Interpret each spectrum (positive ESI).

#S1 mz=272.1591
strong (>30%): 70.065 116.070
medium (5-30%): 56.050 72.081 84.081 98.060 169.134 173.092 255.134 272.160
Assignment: Fragments with one fitting formula: 173.092 C7H13N2O3+, 169.134 C9H17N2O+, 116.070 C5H10NO2+, 98.060 C5H8NO+, 84.081 C5H10N+, 72.081 C4H10N+, 70.065 C4H8N+, 56.050 C3H6N+. Commonly read as 84.081 (lysine or pipecolate immonium), 70.065 (proline immonium), though other structures fit. Eluted at 1.1 min.

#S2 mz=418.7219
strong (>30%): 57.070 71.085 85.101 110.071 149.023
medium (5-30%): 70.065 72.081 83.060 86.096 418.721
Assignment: Fragments with one fitting formula: 110.071 C5H8N3+, 86.096 C5H12N+, 85.101 C6H13+, 83.060 C4H7N2+, 72.081 C4H10N+, 71.085 C5H11+, 70.065 C4H8N+, 57.070 C4H9+. Commonly read as 110.071 (histidine immonium), 86.096 (leucine or isoleucine immonium), 70.065 (proline immonium), though other structures fit. Eluted at 3.0 min.

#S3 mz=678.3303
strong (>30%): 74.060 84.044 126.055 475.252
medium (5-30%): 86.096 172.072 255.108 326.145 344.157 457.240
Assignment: Losses from the precursor: C8H13NO5 to 475.252. Fragments with one fitting formula: 172.072 C6H10N3O3+, 126.055 C6H8NO2+, 86.096 C5H12N+, 84.044 C4H6NO+, 74.060 C3H8NO+. Commonly read as 86.096 (leucine or isoleucine immonium), 84.044 (glutamate or glutamine fragment), though other structures fit. Eluted at 3.2 min.

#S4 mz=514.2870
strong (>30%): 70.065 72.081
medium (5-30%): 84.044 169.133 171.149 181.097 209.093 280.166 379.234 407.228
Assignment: C23H40N5O8+; most likely C23H39N5O8 as [M+H]+. No structure assigned. Likely class: Peptidomimetics. This scan alone may not settle the call. Eluted at 3.5 min.
Peak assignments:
- 70.065: C4H8N+
- 72.081: C4H10N+
- 84.044: C4H6NO+
- 169.133: C9H17N2O+
- 171.149: C9H19N2O+
- 181.097: C9H13N2O2+
- 209.093: C10H13N2O3+
- 280.166: C14H22N3O3+
- 379.234: C19H31N4O4+
- 407.228: C20H31N4O5+
Candidates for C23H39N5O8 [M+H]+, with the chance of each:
- 17% CC(C)C(N)C(=O)N1CCCC1C(=O)NC(C(=O)N1CCCC1C(=O)NC(C(=O)O)C(C)O)C(C)O (in silico)
- 83% other

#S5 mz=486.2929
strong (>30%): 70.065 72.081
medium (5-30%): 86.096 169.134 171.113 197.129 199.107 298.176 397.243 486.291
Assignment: Ion formula probably C22H40N5O7+. Another ion of the same compound would help confirm this. Eluted at 3.5 min.
Peak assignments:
- 70.065: C4H8N+
- 72.081: C4H10N+
- 86.096: C5H12N+
- 169.134: C9H17N2O+
- 171.113: C8H15N2O2+
- 197.129: C10H17N2O2+
- 199.107: C9H15N2O3+
- 298.176: C14H24N3O4+
- 397.243: C19H33N4O5+ (loss of C3H7NO2)
- 486.291: C22H40N5O7+ precursor

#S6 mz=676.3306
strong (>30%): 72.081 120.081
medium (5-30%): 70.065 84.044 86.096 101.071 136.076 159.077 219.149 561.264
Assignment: Ion formula probably C31H46N7O10+. Eluted at 3.6 min.
Peak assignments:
- 70.065: C4H8N+
- 72.081: C4H10N+
- 84.044: C4H6NO+
- 86.096: C5H12N+
- 101.071: C4H9N2O+
- 120.081: C8H10N+
- 136.076: C8H10NO+
- 159.077: C6H11N2O3+
- 219.149: C13H19N2O+

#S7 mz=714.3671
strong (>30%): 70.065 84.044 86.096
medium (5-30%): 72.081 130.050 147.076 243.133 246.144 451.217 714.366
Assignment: C31H52N7O12+; most likely C31H51N7O12 as [M+H]+. No structure assigned. Eluted at 3.7 min.
Peak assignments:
- 70.065: C4H8N+
- 72.081: C4H10N+
- 84.044: C4H6NO+
- 86.096: C5H12N+
- 130.050: C5H8NO3+
- 147.076: C5H11N2O3+
- 243.133: C11H19N2O4+
- 246.144: C10H20N3O4+
- 451.217: C20H35O11+
- 714.366: C31H52N7O12+ precursor

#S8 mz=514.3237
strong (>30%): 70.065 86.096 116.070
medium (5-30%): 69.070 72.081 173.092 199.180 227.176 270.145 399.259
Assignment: C24H44N5O7+; most likely C24H43N5O7 as [M+H]+. No structure assigned. Eluted at 3.8 min.
Peak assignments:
- 69.070: C5H9+
- 70.065: C4H8N+
- 72.081: C4H10N+
- 86.096: C5H12N+
- 116.070: C5H10NO2+
- 173.092: C7H13N2O3+
- 199.180: C11H23N2O+
- 227.176: C12H23N2O2+
- 270.145: C12H20N3O4+
- 399.259: C19H35N4O5+
Candidates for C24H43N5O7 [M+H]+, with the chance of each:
- 8% CCC(C)C(NC(=O)C(N)CC(C)C)C(=O)NC(C(=O)NC(C)C(=O)N1CCCC1C(=O)O)C(C)O (in silico)
- 3% CCC(C)C(NC(=O)C(NC(=O)C(C)N)C(C)O)C(=O)NC(C(=O)N1CCCC1C(=O)O)C(C)CC (in silico)
- 89% other

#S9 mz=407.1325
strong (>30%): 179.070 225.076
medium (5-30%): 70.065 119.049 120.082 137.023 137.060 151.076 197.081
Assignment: Ion formula probably C20H23O9+. Eluted at 4.4 min.
Peak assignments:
- 119.049: C8H7O+
- 137.023: C7H5O3+
- 137.060: C8H9O2+
- 151.076: C9H11O2+
- 179.070: C10H11O3+
- 197.081: C10H13O4+
- 225.076: C11H13O5+

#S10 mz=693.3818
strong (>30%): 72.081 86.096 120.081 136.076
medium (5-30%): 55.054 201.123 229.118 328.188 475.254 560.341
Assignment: Fragments with one fitting formula: 136.076 C8H10NO+, 120.081 C8H10N+, 86.096 C5H12N+, 72.081 C4H10N+, 55.054 C4H7+. Commonly read as 136.076 (tyrosine immonium), 120.081 (phenylalanine immonium), 86.096 (leucine or isoleucine immonium), though other structures fit. Eluted at 4.5 min.

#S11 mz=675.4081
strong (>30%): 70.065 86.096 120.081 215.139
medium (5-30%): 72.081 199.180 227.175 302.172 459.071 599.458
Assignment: Ion formula probably C34H55N6O8+. Another ion of the same compound would help confirm this. Eluted at 4.6 min.
Peak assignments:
- 70.065: C4H8N+
- 72.081: C4H10N+
- 86.096: C5H12N+
- 120.081: C8H10N+
- 199.180: C11H23N2O+
- 215.139: C10H19N2O3+
- 227.175: C12H23N2O2+

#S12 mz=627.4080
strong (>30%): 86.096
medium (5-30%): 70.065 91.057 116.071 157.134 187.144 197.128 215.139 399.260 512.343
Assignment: Ion formula probably C30H55N6O8+. Eluted at 4.7 min.
Peak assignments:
- 70.065: C4H8N+
- 86.096: C5H12N+
- 116.071: C5H10NO2+
- 157.134: C8H17N2O+
- 187.144: C9H19N2O2+
- 197.128: C10H17N2O2+
- 215.139: C10H19N2O3+
- 399.260: C19H35N4O5+
- 512.343: C25H46N5O6+

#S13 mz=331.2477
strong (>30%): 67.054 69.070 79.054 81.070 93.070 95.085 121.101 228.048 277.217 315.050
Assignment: C18H35O5+; most likely C18H34O5 as [M+H]+. No structure assigned. Eluted at 5.3 min.
Peak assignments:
- 67.054: C5H7+
- 69.070: C5H9+
- 79.054: C6H7+
- 81.070: C6H9+
- 93.070: C7H9+
- 95.085: C7H11+
- 121.101: C9H13+
- 277.217: C18H29O2+ (loss of 3 H2O)
Candidates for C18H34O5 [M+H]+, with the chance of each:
- 6% 9-hydroxy-9-(4-hydroxy-5-pentyloxolan-2-yl)nonanoic acid, CCCCCC1OC(C(O)CCCCCCCC(=O)O)CC1O
- 94% other

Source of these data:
Sample origin: Mus musculus
Mass spectrometer: Q Exactive
Material: feces
Extract: 70% methanol
Genotype: heterozygous Baat knockout
Project: BAAT knockout mouse metabolome
